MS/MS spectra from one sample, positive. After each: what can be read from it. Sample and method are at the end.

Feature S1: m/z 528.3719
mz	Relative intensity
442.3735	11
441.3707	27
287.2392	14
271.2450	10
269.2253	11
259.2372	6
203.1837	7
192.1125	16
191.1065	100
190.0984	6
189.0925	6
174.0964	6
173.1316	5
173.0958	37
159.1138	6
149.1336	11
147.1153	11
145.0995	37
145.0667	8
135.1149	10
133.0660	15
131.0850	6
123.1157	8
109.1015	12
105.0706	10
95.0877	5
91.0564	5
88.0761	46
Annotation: Tentative composition C30H51NNaO5+. Another ion of the same compound would help confirm this. Eluted at 11.1 min.
Peak assignments: 88.0761 = C4H10NO+; 105.0706 = C8H9+; 109.1015 = C8H13+; 133.0660 = C9H9O+; 145.0667 = C10H9O+; 173.0958 = C12H13O+; 189.0925 = C12H13O2+; 271.2450 = C20H31+; 287.2392 = C20H31O+

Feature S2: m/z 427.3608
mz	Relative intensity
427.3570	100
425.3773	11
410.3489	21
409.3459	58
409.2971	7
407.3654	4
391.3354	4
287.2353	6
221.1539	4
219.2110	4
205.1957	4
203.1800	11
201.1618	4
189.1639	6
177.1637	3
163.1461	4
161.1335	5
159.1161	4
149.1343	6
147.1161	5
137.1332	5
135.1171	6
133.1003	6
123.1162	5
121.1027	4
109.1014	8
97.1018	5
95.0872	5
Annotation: C29H47O2+; most likely C29H46O2 as [M+H]+. No structure assigned. Eluted at 11.1 min.
Peak assignments: 95.0872 = C7H11+; 97.1018 = C7H13+; 109.1014 = C8H13+; 133.1003 = C10H13+; 135.1171 = C10H15+; 137.1332 = C10H17+; 159.1161 = C12H15+; 161.1335 = C12H17+; 177.1637 = C13H21+; 189.1639 = C14H21+; 201.1618 = C15H21+; 203.1800 = C15H23+; 205.1957 = C15H25+; 219.2110 = C16H27+; 221.1539 = C14H21O2+; 287.2353 = C20H31O+; 391.3354 = C29H43+ loss of 2 H2O; 409.3459 = C29H45O+ loss of H2O; 427.3570 = precursor

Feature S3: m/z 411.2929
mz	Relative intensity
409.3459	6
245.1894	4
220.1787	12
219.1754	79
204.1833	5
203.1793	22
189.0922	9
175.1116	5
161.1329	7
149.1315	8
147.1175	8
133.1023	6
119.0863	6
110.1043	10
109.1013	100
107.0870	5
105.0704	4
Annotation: Tentative composition C27H39O3+. Eluted at 11.2 min.
Peak assignments: 105.0704 = C8H9+; 107.0870 = C8H11+; 109.1013 = C8H13+; 119.0863 = C9H11+; 133.1023 = C10H13+; 161.1329 = C12H17+; 175.1116 = C12H15O+; 189.0922 = C12H13O2+; 203.1793 = C15H23+; 219.1754 = C15H23O+; 245.1894 = C17H25O+

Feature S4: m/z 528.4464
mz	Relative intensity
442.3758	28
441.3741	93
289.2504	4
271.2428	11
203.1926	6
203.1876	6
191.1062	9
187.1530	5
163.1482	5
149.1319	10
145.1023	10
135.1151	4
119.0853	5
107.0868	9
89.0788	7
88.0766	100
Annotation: By mass alone: 107.0868 C8H11+, 88.0766 C4H10NO+. Ranked ion formulas (unconfirmed): C34H58NO3+, score 0.14. Eluted at 11.2 min.

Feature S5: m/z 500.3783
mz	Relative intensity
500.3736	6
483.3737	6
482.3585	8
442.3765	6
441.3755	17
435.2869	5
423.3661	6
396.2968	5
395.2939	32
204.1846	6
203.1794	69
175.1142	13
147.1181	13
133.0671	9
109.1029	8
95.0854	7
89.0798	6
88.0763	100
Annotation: Tentative composition C31H50NO4+. Eluted at 11.2 min.
Peak assignments: 88.0763 = C4H10NO+; 95.0854 = C7H11+; 109.1029 = C8H13+; 203.1794 = C15H23+; 395.2939 = C27H39O2+; 423.3661 = C30H47O+ loss of CH3NO3; 441.3755 = C30H49O2+ loss of CHNO2; 482.3585 = C31H48NO3+ loss of H2O

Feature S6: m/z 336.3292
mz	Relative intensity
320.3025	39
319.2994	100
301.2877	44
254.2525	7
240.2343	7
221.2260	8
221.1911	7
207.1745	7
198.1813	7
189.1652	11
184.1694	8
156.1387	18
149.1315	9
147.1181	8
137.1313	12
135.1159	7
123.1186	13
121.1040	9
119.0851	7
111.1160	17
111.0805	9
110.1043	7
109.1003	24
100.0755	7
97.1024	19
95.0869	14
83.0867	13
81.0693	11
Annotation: Tentative composition C22H42NO+. Eluted at 11.3 min.
Peak assignments: 81.0693 = C6H9+; 83.0867 = C6H11+; 95.0869 = C7H11+; 97.1024 = C7H13+; 100.0755 = C5H10NO+; 109.1003 = C8H13+; 111.0805 = C7H11O+; 111.1160 = C8H15+; 119.0851 = C9H11+; 135.1159 = C10H15+; 137.1313 = C10H17+; 156.1387 = C9H18NO+; 184.1694 = C11H22NO+; 207.1745 = C14H23O+; 221.1911 = C15H25O+; 221.2260 = C16H29+; 240.2343 = C15H30NO+ loss of C7H12; 301.2877 = C22H37+ loss of H2O + NH3; 319.2994 = C22H39O+ loss of NH3

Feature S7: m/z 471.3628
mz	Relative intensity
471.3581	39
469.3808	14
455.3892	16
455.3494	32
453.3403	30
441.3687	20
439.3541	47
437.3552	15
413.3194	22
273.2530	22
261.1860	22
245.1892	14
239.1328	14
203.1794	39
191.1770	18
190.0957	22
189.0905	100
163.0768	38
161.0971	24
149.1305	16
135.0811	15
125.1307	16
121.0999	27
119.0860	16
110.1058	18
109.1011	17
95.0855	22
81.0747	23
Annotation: By mass alone: 125.1307 C9H17+. Eluted at 11.5 min.

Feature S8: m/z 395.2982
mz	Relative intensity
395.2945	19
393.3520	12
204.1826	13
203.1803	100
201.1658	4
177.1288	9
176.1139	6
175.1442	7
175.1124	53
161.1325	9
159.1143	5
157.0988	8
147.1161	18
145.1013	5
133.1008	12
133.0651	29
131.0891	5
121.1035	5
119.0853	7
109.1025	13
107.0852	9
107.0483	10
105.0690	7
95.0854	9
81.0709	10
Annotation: Tentative composition C27H39O2+. Eluted at 11.6 min.
Peak assignments: 81.0709 = C6H9+; 95.0854 = C7H11+; 105.0690 = C8H9+; 107.0483 = C7H7O+; 107.0852 = C8H11+; 109.1025 = C8H13+; 119.0853 = C9H11+; 133.0651 = C9H9O+; 133.1008 = C10H13+; 145.1013 = C11H13+; 161.1325 = C12H17+; 175.1124 = C12H15O+; 177.1288 = C12H17O+; 201.1658 = C15H21+; 203.1803 = C15H23+; 395.2945 = precursor

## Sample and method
Species: Euphorbia hyssopifolia
Instrument: Maxis II q-TOF
Preparation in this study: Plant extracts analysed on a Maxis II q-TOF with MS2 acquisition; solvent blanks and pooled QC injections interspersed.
This injection: material: stem
Title: Various plant parts
Keywords: Euphorbia, LC-MS
